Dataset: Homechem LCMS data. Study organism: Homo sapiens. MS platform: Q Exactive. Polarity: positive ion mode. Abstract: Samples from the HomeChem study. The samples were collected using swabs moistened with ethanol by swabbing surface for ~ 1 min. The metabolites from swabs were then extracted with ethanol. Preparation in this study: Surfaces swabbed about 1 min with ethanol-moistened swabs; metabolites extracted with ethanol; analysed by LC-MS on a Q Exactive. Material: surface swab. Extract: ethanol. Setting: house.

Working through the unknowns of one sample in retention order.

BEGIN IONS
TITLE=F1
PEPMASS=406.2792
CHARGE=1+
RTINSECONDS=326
81.0701 5 C6H9+
83.0858 8 C6H11+
93.0700 4 C7H9+
95.0857 4 C7H11+
97.1011 22 C7H13+
107.0858 11 C8H11+
109.1014 13 C8H13+
125.0961 39
127.1117 21 C8H15O+
133.1012 5
145.1221 6 C8H17O2+
153.0913 6 C9H13O2+
171.1017 8 C9H15O3+
189.1122 30 C9H17O4+
201.1486 100 C11H21O3+
227.1281 31
245.1385 34 C12H21O5+
371.2432 28 C20H35O6+
END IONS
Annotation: Tentative composition C20H40NO7+.

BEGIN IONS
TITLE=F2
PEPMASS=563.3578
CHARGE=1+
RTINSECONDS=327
95.0856 5 C7H11+
107.0857 7 C8H11+
109.1013 4 C8H13+
119.0855 4 C9H11+
125.0962 8
133.1013 5
147.1163 4 C11H15+
153.0905 4 C9H13O2+
197.0125 4
277.1781 4
347.2195 6
363.2158 7 C21H31O5+
403.2475 4 C24H35O5+
421.2578 11 C24H37O6+
447.2726 23 C26H39O6+
505.3136 10
545.3424 4
563.3586 100 precursor
END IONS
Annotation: Tentative composition C32H51O8+. Confidence 0.80.
Ranked candidates for C32H50O8 [M+H]+: C=C1C=C(C)C(C)(O)CC(O)CC(=O)C(O)C(O)C(C)CC(C)OC(=O)C(C)=CCCC=CC2OC2CC(C)C1 (19%) | amphidinolide H, C=C1C=C(C)C(C)CC(O)CC(=O)C(O)C(O)C(C)CC(CO)OC(=O)C(C)=CCCC=CC2OC2CC(C)C1 (9%) | C=C1C=C(C)C(C)CC(O)CC(=O)C(O)C(O)C(C)CC(O)COC(=O)C(C)=CCCC=CC2OC2CC(C)C1 (3%) | not listed (69%)

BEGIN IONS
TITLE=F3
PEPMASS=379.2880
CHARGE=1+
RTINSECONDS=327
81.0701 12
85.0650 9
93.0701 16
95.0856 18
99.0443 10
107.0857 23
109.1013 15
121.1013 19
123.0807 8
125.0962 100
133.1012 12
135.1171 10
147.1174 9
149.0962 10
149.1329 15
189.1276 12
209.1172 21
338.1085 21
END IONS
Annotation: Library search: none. Formula candidates: C20H43O4S+, score 0.89. If right, neutral C20H42O4S, [M+H]+. Under C20H43O4S+: main product ions: 149.1329 C11H17+, 147.1174 C11H15+, 135.1171 C10H15+, 109.1013 C8H13+, 107.0857 C8H11+, 99.0443 C5H7O2+, 95.0856 C7H11+, 93.0701 C7H9+, 85.0650 C5H9O+, 81.0701 C6H9+.

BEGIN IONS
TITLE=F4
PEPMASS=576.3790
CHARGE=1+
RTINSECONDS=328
79.0545 14 C6H7+
81.0701 17 C6H9+
83.0856 18 C6H11+
95.0858 13 C7H11+
97.1013 57 C7H13+
107.0856 26 C8H11+
109.1012 61 C8H13+
125.0962 100
173.1174 19 C9H17O3+
189.1123 69 C9H17O4+
227.1280 71 C12H19O4+
229.1438 17 C12H21O4+
245.1383 19 C12H21O5+
369.2273 45 C20H33O6+
371.2440 20 C20H35O6+
387.2372 16 C20H35O7+
399.2384 49 C21H35O7+
541.3378 45 C29H49O9+
END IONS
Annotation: Tentative composition C29H54NO10+.

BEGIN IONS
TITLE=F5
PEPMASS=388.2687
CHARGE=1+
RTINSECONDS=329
79.0545 5 C6H7+
81.0700 10 C6H9+
83.0856 7 C6H11+
91.0543 53 C7H7+
93.0700 100 C7H9+
95.0493 12 C6H7O+
95.0857 6 C7H11+
101.0597 4 C5H9O2+
107.0853 4 C8H11+
109.1014 5 C8H13+
111.0803 16 C7H11O+
119.0855 8 C9H11+
296.3312 15
END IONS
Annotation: Tentative composition C20H38NO6+. Confidence 0.81.

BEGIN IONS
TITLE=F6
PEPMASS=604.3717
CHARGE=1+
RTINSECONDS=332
81.0702 9 C6H9+
83.0857 12 C6H11+
97.1013 40 C7H13+
107.0856 15 C8H11+
109.1014 29 C8H13+
125.0962 64
153.0910 11 C9H13O2+
171.1018 15 C9H15O3+
173.1176 8 C9H17O3+
189.1122 63 C9H17O4+
227.1279 100 C12H19O4+
245.1388 8 C12H21O5+
381.2259 12 C21H33O6+
397.2224 27 C21H33O7+
399.2381 52 C21H35O7+
415.2326 22 C21H35O8+
551.3190 12
569.3322 33 C30H49O10+
END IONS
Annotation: Tentative composition C30H54NO11+.

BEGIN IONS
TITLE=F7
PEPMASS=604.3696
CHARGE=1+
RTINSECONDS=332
81.0701 8 C6H9+
83.0857 11 C6H11+
97.1013 38 C7H13+
107.0856 14 C8H11+
109.1013 31 C8H13+
125.0962 69
153.0911 11 C9H13O2+
171.1018 16 C9H15O3+
173.1178 7 C9H17O3+
189.1123 54 C9H17O4+
227.1279 100 C12H19O4+
245.1389 7 C12H21O5+
381.2274 10 C21H33O6+
397.2226 28 C21H33O7+
399.2382 50 C21H35O7+
415.2328 21 C21H35O8+
551.3190 11
569.3326 31 C30H49O10+
END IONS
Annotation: Tentative composition C30H54NO11+.

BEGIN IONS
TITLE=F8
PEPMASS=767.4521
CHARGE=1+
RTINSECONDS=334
79.0544 4 C6H7+
81.0702 3 C6H9+
95.0857 2 C7H11+
97.1014 5 C7H13+
107.0860 4 C8H11+
109.0646 2 C7H9O+
109.1012 4 C8H13+
125.0963 12
153.0918 2 C9H13O2+
189.1126 6 C9H17O4+
211.0945 9 C9H16NaO4+
227.1272 11 C12H19O4+
335.2204 3
353.2307 15 C18H34NaO5+
437.2144 8 C21H34NaO8+
579.3502 19 C30H52NaO9+
680.6191 2
767.4553 100 precursor
END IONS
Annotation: Tentative composition C39H68NaO13+. A better scan would help confirm this. Confidence 0.63.
